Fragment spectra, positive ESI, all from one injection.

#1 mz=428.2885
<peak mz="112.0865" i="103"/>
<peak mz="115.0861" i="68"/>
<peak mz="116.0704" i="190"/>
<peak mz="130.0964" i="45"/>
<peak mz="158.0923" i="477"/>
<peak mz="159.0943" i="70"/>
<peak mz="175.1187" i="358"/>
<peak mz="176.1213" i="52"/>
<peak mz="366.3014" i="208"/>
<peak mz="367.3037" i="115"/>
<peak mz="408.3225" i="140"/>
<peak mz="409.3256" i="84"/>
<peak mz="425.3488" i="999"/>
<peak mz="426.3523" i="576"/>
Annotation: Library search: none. Formula: undetermined. Small ions: 116.0704 C5H10NO2+, 115.0861 C5H11N2O+, 112.0865 C5H10N3+. RT = 6.4 min

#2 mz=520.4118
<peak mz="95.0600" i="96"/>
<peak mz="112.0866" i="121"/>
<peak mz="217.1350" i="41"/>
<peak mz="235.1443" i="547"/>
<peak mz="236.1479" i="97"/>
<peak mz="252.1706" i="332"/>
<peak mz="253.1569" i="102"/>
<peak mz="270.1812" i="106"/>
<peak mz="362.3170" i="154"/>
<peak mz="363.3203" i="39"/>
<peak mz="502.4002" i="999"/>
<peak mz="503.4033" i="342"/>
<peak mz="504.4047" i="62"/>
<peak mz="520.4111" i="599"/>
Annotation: Best ion formula, uncertain: C30H54N3O4+. RT = 6.4 min.
Peaks: 520.4111 = precursor; 502.4002 = C30H52N3O3+ loss of H2O; 362.3170 = C22H40N3O+ loss of C8H14O3; 270.1812 = C13H24N3O3+; 252.1706 = C13H22N3O2+; 235.1443 = C13H19N2O2+; 112.0866 = C5H10N3+; 95.0600 = C5H7N2+

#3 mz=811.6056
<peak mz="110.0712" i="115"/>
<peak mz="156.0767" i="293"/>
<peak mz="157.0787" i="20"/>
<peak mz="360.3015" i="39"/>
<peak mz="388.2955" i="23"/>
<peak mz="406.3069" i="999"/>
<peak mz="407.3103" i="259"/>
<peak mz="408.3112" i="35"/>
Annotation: Likely formula C23H39N3O3 ([2M+H]+, ion C46H79N6O6+). This ion alone may not settle the call. RT = 6.4 min.
Peaks: 406.3069 = C23H40N3O3+; 156.0767 = C6H10N3O2+; 110.0712 = C5H8N3+

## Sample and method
Instrument: maXis
Study design: Crude synthetic mixtures of N-acyl amides, made with fatty acids of different chain lengths and unsaturation, were analysed by LC-MS/MS. The spectra serve as reference standards for reverse metabolomics searches of public datasets. There is no biological comparison.
Run type: standard
Material: synthetic N-acyl amide mixture from C17:1 fatty acid
Method: LC-MS/MS positive mode, maXis Q-ToF
Data set: Synthetic mixtures of acyl amides
